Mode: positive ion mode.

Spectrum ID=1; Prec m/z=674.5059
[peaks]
(70.9478,196)
(117.0909,1000) [C6H13O2+]
(175.1329,816) [C9H19O3+]
(182.1659,190)
(349.8459,172)
(422.6966,175)
(500.4805,182)
(548.9769,186)
(558.9241,189)
(622.7372,176)
END
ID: [M+NH4]+ of C33H68O12; a weak lead is PPG (11), CC(O)COC(C)COC(C)COC(C)COC(C)COC(C)COC(C)COC(C)COC(C)COC(C)COC(C)CO or something close to it. This scan alone may not settle the call. Observed at 134 s. CE 23.
Possible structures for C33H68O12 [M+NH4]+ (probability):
PPG (11), CC(O)COC(C)COC(C)COC(C)COC(C)COC(C)COC(C)COC(C)COC(C)COC(C)COC(C)CO (32%)
none of these (68%)

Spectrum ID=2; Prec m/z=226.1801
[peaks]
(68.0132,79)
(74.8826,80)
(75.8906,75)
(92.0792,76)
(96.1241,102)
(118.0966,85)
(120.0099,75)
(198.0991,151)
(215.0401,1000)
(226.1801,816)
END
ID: Tentative composition C13H24NO2+. This scan alone may not settle the call. Observed at 134 s. CE 23.

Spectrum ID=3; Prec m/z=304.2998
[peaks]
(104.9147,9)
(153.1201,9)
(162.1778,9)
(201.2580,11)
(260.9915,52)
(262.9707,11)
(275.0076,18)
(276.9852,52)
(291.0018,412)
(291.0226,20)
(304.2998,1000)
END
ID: Tentative composition C21H38N+. Observed at 134 s. CE 23.

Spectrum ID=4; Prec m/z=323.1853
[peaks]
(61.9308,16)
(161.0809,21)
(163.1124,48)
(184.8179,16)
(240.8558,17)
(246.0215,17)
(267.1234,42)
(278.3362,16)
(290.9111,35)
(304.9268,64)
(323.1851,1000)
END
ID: Tentative composition C18H27O5+. This scan alone may not settle the call. Observed at 135 s. CE 23.

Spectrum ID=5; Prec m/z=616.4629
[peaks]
(73.9556,102)
(82.9447,119)
(115.0757,127) [C6H11O2+]
(117.0911,1000) [C6H13O2+]
(156.1960,113)
(161.8802,117)
(175.1327,702) [C9H19O3+]
(233.1749,366) [C12H25O4+]
(291.2174,145) [C15H31O5+]
(338.1828,95)
(428.0022,107)
(441.0163,252)
(443.0112,133)
(500.9660,156)
(573.2652,217)
END
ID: Tentative composition C30H66NO11+. Another ion of the same compound would help confirm this. Observed at 135 s. CE 23.

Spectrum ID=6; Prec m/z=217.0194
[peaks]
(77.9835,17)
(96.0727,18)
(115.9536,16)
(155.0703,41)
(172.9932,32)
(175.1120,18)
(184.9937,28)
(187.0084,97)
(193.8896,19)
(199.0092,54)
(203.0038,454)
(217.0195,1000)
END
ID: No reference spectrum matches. Formula candidates: C8H10ClN2OS+ 0.51; C7H10N2O2PS+ 0.26. If right, neutral C8H9ClN2OS, [M+H]+. Under C8H10ClN2OS+: assigned ions: 203.0038 C7H8ClN2OS+, 199.0092 C8H8ClN2S+, 187.0084 C7H8ClN2S+, 184.9937 C7H6ClN2S+, 172.9932 C6H6ClN2S+. Mass differences fit H2O to 199.0092, CH2O to 187.0084. Observed at 135 s. CE 23.

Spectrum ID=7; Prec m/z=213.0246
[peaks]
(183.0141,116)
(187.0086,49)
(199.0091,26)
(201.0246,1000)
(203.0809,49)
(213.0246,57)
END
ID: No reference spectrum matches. Formula candidates: C9H10ClN2S+ 0.76; C6H13O4S2+ 0.24. If right, neutral C9H9ClN2S, [M+H]+. Observed at 136 s. CE 23.

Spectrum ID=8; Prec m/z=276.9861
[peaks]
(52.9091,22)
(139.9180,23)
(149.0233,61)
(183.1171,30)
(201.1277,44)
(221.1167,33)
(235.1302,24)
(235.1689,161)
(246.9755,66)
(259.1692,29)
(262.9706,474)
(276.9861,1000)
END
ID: Likely inorganic or metal-containing ion. This scan alone may not settle the call. The spectrum may be mixed. Observed at 136 s. CE 23.

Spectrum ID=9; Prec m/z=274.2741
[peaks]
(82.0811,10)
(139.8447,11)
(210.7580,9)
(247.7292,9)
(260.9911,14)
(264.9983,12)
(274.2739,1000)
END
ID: Tentative composition C16H36NO2+. Observed at 136 s. CE 23.

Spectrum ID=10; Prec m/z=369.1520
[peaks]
(80.9478,27)
(96.9529,18)
(103.0463,17)
(223.0225,18)
(249.0025,36)
(249.1829,28)
(265.1413,23) [C13H22NaO4+]
(267.0136,24)
(309.1310,102) [C14H22NaO6+ (C2H4O2 lost)]
(311.9870,19)
(327.1412,31) [C14H24NaO7+ (C2H2O lost)]
(369.1518,1000) [C16H26NaO8+ (precursor)]
END
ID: Tentative composition C16H26NaO8+. Observed at 136 s. CE 23.

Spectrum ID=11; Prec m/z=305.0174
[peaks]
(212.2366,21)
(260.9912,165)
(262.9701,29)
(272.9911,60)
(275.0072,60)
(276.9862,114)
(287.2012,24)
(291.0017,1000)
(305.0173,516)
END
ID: Likely metal adduct ion. The spectrum may be mixed. Observed at 136 s. CE 23.

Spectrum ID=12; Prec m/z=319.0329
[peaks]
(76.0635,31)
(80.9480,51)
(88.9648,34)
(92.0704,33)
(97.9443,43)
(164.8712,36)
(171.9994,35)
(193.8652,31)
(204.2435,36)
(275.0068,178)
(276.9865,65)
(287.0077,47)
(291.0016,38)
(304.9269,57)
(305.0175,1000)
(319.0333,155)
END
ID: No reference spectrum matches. Formula candidates: C11H12ClN2O7+ 0.47. Observed at 136 s. CE 23.

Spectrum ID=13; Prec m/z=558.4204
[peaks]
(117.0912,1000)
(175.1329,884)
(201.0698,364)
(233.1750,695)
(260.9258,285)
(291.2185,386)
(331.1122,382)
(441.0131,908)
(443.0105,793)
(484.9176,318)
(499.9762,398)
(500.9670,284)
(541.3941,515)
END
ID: Tentative composition C27H60NO10+. This scan alone may not settle the call. Observed at 137 s. CE 23.

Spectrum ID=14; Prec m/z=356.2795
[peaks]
(58.0650,56) [C3H8N+]
(91.0573,14)
(105.0244,11)
(140.1430,18) [C9H18N+]
(161.0176,13)
(232.2173,12)
(286.0095,24)
(356.2794,1000) [C20H38NO4+ (precursor)]
END
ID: Tentative composition C20H38NO4+. Observed at 137 s. CE 23.

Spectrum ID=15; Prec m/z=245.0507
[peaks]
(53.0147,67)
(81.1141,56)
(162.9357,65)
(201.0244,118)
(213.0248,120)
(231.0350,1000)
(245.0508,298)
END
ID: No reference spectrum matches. Formula candidates: C10H14ClN2OS+ 0.24; C9H14N2O2PS+ 0.14. Mass differences fit CH4O to 213.0248. Observed at 137 s. CE 23.

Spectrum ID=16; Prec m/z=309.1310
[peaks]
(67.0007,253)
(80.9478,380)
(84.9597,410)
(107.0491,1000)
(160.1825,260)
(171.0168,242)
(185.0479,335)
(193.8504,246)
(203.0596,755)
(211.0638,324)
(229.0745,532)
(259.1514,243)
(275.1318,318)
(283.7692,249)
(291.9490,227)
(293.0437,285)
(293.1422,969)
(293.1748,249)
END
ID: Tentative composition C14H22NaO6+. May be an in-source fragment. Some main peaks are unassigned, so the spectrum may be mixed. Observed at 138 s. CE 23.

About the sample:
Organism: Homo sapiens
Acquired on: Thermo Orbitrap Exploris 240
Material: cultured fibroblast cells
Strain: HFF-hTERT fibroblasts
Treatment: HCMV infection (TB40/E-GFP)
Time: 72 hours post infection
Project: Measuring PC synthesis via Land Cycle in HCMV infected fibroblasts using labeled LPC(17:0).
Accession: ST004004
